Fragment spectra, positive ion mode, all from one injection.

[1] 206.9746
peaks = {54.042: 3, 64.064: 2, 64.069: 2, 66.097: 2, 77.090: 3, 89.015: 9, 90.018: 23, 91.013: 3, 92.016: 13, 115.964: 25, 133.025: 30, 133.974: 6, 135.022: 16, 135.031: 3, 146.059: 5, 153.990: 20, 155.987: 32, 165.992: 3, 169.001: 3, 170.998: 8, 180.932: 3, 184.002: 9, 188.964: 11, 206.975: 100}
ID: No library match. No formula scored well. Precursor loses H2O to 188.964, HCl to 170.998. RT = 757 s

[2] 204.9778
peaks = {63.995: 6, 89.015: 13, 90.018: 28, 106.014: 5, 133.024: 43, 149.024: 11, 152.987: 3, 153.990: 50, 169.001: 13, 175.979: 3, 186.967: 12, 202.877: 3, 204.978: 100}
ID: Ion formula probably C5H9Cl3NO+. The selected precursor is its M+1 isotope peak. RT = 757 s

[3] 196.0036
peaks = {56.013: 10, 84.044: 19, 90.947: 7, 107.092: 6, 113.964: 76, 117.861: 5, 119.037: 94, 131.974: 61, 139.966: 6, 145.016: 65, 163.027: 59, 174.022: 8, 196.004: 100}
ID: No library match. Tentative formulas, best first: C5H8Cl2N3O+ (score 0.14, explains 59%). Fragments with one fitting formula: 56.013 C2H2NO+. RT = 765 s

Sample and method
Organism: Homo sapiens
Preparation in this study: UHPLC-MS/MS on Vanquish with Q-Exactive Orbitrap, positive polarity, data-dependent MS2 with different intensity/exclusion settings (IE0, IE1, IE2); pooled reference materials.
This injection: material: serum; method: LC-MS/MS positive, data-dependent MS2 setting IE2
Study: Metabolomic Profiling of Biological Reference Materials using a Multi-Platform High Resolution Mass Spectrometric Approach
Keywords: Metabolomics, Biofluid
MassIVE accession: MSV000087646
